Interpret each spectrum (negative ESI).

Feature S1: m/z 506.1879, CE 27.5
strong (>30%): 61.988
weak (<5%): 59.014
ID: Ranked ion formulas (unconfirmed): C21H32NO13- (score 0.87, explains 100%). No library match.

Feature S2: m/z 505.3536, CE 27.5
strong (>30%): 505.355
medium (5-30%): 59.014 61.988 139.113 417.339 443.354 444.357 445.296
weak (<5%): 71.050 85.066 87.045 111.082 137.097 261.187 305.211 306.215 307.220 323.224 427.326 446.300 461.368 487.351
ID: Ranked ion formulas (unconfirmed): C30H49O6- (score 0.64, explains 64%). Assuming C30H49O6-: main product ions: 445.296 C27H41O5-, 443.354 C29H47O3-, 417.339 C27H45O3-, 323.224 C19H31O4-, 261.187 C17H25O2-, 139.113 C9H15O-, 137.097 C9H13O-, 111.082 C7H11O-, 87.045 C4H7O2-, 85.066 C5H9O-, 71.050 C4H7O-, 59.014 C2H3O2-. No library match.

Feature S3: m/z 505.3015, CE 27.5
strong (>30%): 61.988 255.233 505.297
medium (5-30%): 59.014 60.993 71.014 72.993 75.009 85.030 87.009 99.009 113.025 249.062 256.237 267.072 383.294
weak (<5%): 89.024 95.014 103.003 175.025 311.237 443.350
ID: Small ions: 113.025 C5H5O3-, 99.009 C4H3O3-, 95.014 C5H3O2-, 89.024 C3H5O3-, 87.009 C3H3O3-, 85.030 C4H5O2-, 75.009 C2H3O3-, 72.993 C2HO3-, 71.014 C3H3O2-, 59.014 C2H3O2-. Formula: undetermined. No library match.

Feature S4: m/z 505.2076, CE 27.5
strong (>30%): 59.014 [C2H3O2-] 505.207 [C26H33O10- (precursor)]
medium (5-30%): 71.014 [C3H3O2-] 73.030 [C3H5O2-] 85.030 [C4H5O2-] 89.024 [C3H5O3-] 101.024 [C4H5O3-] 109.030 [C6H5O2-] 295.098 [C18H15O4-] 311.093 [C18H15O5-] 313.108 [C18H17O5-] 326.116 [C19H18O5-•] 341.140 [C20H21O5-] 344.127 [C19H20O6-•] 359.150 [C20H23O6-] 373.223
weak (<5%): 113.025 [C5H5O3-] 172.053 [C11H8O2-•] 173.061 [C11H9O2-] 187.077 [C12H11O2-] 241.051 [C14H9O4-] 281.081
ID: [M-H]- of C26H34O10; a weak lead is Aviculin, COc1cc(C2c3cc(O)c(OC)cc3CC(CO)C2COC2OC(C)C(O)C(O)C2O)ccc1O or something close to it.
Ranked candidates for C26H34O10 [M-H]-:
0.18 Aviculin, COc1cc(C2c3cc(O)c(OC)cc3CC(CO)C2COC2OC(C)C(O)C(O)C2O)ccc1O
0.06 COc1cc(C2c3cc(O)c(OC)cc3CC(COC3OC(C)C(O)C(O)C3O)C2CO)ccc1O (in silico)
0.76 other

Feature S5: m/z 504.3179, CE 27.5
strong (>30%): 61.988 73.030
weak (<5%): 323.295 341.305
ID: Small ions: 73.030 C3H5O2-. Ranked ion formulas (unconfirmed): C25H46NO9- (score 0.57, explains 83%); C26H50NO4S2- (score 0.14, explains 88%). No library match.

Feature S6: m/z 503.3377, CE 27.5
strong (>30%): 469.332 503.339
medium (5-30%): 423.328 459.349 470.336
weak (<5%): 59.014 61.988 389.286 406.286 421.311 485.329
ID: Ion formula C30H47O6-; adduct and structure open.

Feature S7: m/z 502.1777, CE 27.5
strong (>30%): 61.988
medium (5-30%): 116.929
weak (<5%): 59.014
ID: Ranked ion formulas (unconfirmed): C18H32NO15- (score 0.89, explains 87%). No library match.

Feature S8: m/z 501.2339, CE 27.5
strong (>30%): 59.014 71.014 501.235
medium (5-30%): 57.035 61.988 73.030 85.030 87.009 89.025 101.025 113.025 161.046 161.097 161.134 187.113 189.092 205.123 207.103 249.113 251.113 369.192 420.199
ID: Small ions: 161.134 C12H17-, 161.046 C6H9O5-, 113.025 C5H5O3-, 101.025 C4H5O3-, 89.025 C3H5O3-, 87.009 C3H3O3-, 85.030 C4H5O2-, 73.030 C3H5O2-, 71.014 C3H3O2-, 59.014 C2H3O2-, 57.035 C3H5O-. Formula: undetermined. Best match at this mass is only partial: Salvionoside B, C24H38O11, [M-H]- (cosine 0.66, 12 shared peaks).

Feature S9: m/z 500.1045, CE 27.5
strong (>30%): 125.025 [C6H5O3-] 169.014 [C7H5O5-] 437.109
medium (5-30%): 59.014 [C2H3O2-] 61.988 71.014 [C3H3O2-] 93.035 [C6H5O-] 107.014 121.030 [C7H5O2-] 123.009 123.045 [C7H7O2-] 151.004 153.019 [C7H5O4-] 168.006 211.025 [C9H7O6-] 313.056 [C13H13O9-] 438.112
weak (<5%): 94.038 101.025 [C4H5O3-] 113.024 139.004 271.046 [C11H11O8-]
ID: Ion formula C20H22NO14-; adduct and structure open.

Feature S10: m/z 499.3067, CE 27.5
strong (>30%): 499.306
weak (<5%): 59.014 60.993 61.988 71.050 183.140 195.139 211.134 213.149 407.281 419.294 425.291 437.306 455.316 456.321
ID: Ranked ion formulas (unconfirmed): C30H43O6- (score 0.59, explains 80%). Assuming C30H43O6-: fragment formulas: 455.316 C29H43O4-, 437.306 C29H41O3-, 407.281 C24H39O5-, 213.149 C12H21O3-, 211.134 C12H19O3-, 195.139 C12H19O2-, 183.140 C11H19O2-, 71.050 C4H7O-, 60.993 CHO3-, 59.014 C2H3O2-. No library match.

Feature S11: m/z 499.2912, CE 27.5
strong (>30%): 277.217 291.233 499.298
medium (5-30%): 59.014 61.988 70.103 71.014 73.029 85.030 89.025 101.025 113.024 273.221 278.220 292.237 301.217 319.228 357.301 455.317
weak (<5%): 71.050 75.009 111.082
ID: Precursor loses C6H12O6 to 319.228. Small ions: 113.024 C5H5O3-, 101.025 C4H5O3-, 89.025 C3H5O3-, 85.030 C4H5O2-, 73.029 C3H5O2-, 71.014 C3H3O2-, 59.014 C2H3O2-. Formula: undetermined. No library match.

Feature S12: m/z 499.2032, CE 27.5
strong (>30%): 59.014 [C2H3O2-] 93.035 [C6H5O-] 249.098 [C10H17O7-] 267.108 [C10H19O8-]
medium (5-30%): 61.988 71.014 [C3H3O2-] 73.030 [C3H5O2-] 85.030 [C4H5O2-] 89.025 [C3H5O3-] 101.025 [C4H5O3-] 113.025 [C5H5O3-] 123.009 125.025 [C6H5O3-] 139.040 [C7H7O3-] 161.046 [C6H9O5-] 165.020 [C8H5O4-] 169.014 [C7H5O5-] 179.035 [C9H7O4-] 307.176 [C14H27O7-] 309.119 [C12H21O9-] 437.109 439.219
ID: Tentative composition C20H35O14-.

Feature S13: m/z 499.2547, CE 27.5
strong (>30%): 150.069 [C9H10O2-•] 157.087 [C8H13O3-] 179.108 [C11H15O2-] 337.202 [C19H29O5-] 499.254 [C25H39O10- (precursor)]
medium (5-30%): 61.988 163.077 [C10H11O2-] 164.084 [C10H12O2-•] 319.191 [C19H27O4-] 322.179 336.194 [C19H28O5-•] 338.205
weak (<5%): 59.014 [C2H3O2-] 71.014 97.066 [C6H9O-] 125.025 [C6H5O3-] 139.077 [C8H11O2-] 149.061 [C9H9O2-] 151.072 169.015 180.111 275.201
ID: Tentative composition C25H39O10-.

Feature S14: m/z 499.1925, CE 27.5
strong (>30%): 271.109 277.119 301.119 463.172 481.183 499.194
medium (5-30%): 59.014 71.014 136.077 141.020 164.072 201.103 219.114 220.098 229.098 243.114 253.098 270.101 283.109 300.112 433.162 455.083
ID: Precursor loses H2O to 481.183, 2 H2O to 463.172. Ranked ion formulas (unconfirmed): C22H31N2O11- (score 0.88, explains 91%). Assuming C22H31N2O11-: main product ions: 481.183 C22H29N2O10-, 463.172 C22H27N2O9-, 433.162 C21H25N2O8-, 301.119 C16H17N2O4-, 277.119 C14H17N2O4-, 271.109 C15H15N2O3-, 253.098 C15H13N2O2-, 243.114 C14H15N2O2-, 229.098 C13H13N2O2-, 220.098 C12H14NO3-, 219.114 C12H15N2O2-, 201.103 C12H13N2O-, 164.072 C9H10NO2-, 141.020 C6H5O4-, 136.077 C8H10NO-, 71.014 C3H3O2-, 59.014 C2H3O2-. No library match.

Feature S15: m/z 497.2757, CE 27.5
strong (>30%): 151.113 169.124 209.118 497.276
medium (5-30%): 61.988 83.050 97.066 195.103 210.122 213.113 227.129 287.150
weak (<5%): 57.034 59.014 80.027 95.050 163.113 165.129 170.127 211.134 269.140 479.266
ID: Ranked ion formulas (unconfirmed): C26H41O9- (score 0.89, explains 89%); C27H37N4O5- (score 0.08, explains 97%). Assuming C26H41O9-: main product ions: 287.150 C14H23O6-, 227.129 C12H19O4-, 213.113 C11H17O4-, 209.118 C12H17O3-, 195.103 C11H15O3-, 169.124 C10H17O2-, 163.113 C11H15O-, 151.113 C10H15O-, 97.066 C6H9O-, 83.050 C5H7O-, 57.034 C3H5O-. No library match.

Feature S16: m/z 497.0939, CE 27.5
strong (>30%): 183.030 [C8H7O5-] 345.083 [C14H17O10-]
medium (5-30%): 125.025 [C6H5O3-] 168.007 169.015 [C7H5O5-] 182.022 497.094 [C21H21O14- (precursor)]
weak (<5%): 107.014 123.009 139.004 140.012 166.999 184.033 313.056 346.086 465.067
ID: [M-H]- of C21H22O14; a weak lead is COC(=O)c1cc(O)c(O)c(OC2OC(COC(=O)c3cc(O)c(O)c(O)c3)C(O)C(O)C2O)c1 or something close to it.

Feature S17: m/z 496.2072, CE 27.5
strong (>30%): 61.988 496.209 [C26H30N3O7- (precursor)]
medium (5-30%): 204.066 [C11H10NO3-] 267.077 [C15H11N2O3-] 281.093 [C16H13N2O3-] 295.108 [C17H15N2O3-] 296.117 [C17H16N2O3-•] 328.106 420.193 [C24H26N3O4- (C2H4O3 lost)] 464.182 [C25H26N3O6- (CH4O lost)]
weak (<5%): 108.022 144.046 212.059 237.103 [C15H13N2O-] 239.082 [C14H11N2O2-] 252.127 253.062 [C14H9N2O3-] 253.097 268.086 268.121 269.129 313.118
ID: Tentative composition C26H30N3O7-.

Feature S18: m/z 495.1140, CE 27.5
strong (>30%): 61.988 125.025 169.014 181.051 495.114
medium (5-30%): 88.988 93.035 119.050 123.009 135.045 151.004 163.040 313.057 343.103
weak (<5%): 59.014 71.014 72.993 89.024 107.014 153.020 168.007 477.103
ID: Small ions: 125.025 C6H5O3-, 93.035 C6H5O-, 89.024 C3H5O3-, 72.993 C2HO3-, 71.014 C3H3O2-, 59.014 C2H3O2-. Ranked ion formulas (unconfirmed): C23H19N4O9- (score 0.14, explains 97%). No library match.

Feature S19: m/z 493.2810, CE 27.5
strong (>30%): 493.280 [C27H41O8- (precursor)]
medium (5-30%): 59.014 [C2H3O2-] 61.988 155.072 [C8H11O3-] 259.170 [C17H23O2-] 275.201 [C18H27O2-] 293.212 [C18H29O3-] 337.202 [C19H29O5-]
weak (<5%): 71.014 [C3H3O2-] 71.050 [C4H7O-] 73.029 [C3H5O2-] 83.050 [C5H7O-] 85.029 [C4H5O2-] 85.066 [C5H9O-] 97.066 [C6H9O-] 143.071 [C7H11O3-] 157.087 [C8H13O3-] 189.128 [C13H17O-] 209.118 [C12H17O3-] 229.108 [C11H17O5-] 260.173 475.269
ID: Tentative composition C27H41O8-.

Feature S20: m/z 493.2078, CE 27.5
strong (>30%): 361.166 [C20H25O6-] 493.208 [C25H33O10- (precursor)]
medium (5-30%): 59.014 [C2H3O2-] 61.988 71.014 [C3H3O2-] 89.025 [C3H5O3-] 109.030 [C6H5O2-] 121.030 [C7H5O2-] 122.038 [C7H6O2-•] 147.045 [C9H7O2-] 161.061 [C10H9O2-] 165.056 [C9H9O3-] 179.072 [C10H11O3-] 313.145 [C19H21O4-] 343.155 [C20H23O5-] 346.142 [C19H22O6-•] 362.169
weak (<5%): 85.030 137.025 162.069 298.121 328.131
ID: [M-H]- of C25H34O10; a weak lead is Secoisolariciresinol 9-xyloside, COc1cc(CC(CO)C(COC2OCC(O)C(O)C2O)Cc2ccc(O)c(OC)c2)ccc1O or something close to it. Class: Lignan glycosides.
Ranked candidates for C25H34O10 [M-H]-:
0.18 Secoisolariciresinol 9-xyloside, COc1cc(CC(CO)C(COC2OCC(O)C(O)C2O)Cc2ccc(O)c(OC)c2)ccc1O
0.82 other

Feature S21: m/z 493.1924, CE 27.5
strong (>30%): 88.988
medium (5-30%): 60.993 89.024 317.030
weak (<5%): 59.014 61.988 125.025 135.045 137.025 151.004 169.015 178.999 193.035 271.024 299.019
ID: Small ions: 89.024 C3H5O3-. Formula: undetermined. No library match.

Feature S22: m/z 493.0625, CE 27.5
strong (>30%): 151.004 317.030 [C15H9O8-]
medium (5-30%): 88.988 [C2HO4-] 107.014 109.030 [C6H5O2-] 137.025 [C7H5O3-] 178.999 318.034 493.062 [C21H17O14- (precursor)]
weak (<5%): 59.014 63.024 65.003 83.014 125.025 163.004 165.020 169.014 227.035 243.030 271.025 299.020
ID: [M-H]- of C21H18O14; a weak lead is Myricetin 3-glucuronide, O=C(O)C1OC(Oc2c(-c3cc(O)c(O)c(O)c3)oc3cc(O)cc(O)c3c2=O)C(O)C(O)C1O or something close to it. Class: Flavonoids.
Ranked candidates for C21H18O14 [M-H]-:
0.11 Myricetin 3-glucuronide, O=C(O)C1OC(Oc2c(-c3cc(O)c(O)c(O)c3)oc3cc(O)cc(O)c3c2=O)C(O)C(O)C1O
0.89 other

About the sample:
Organism listed for the study: Quercus aliena var. acutiserrata
MS platform: Q Exactive
Title: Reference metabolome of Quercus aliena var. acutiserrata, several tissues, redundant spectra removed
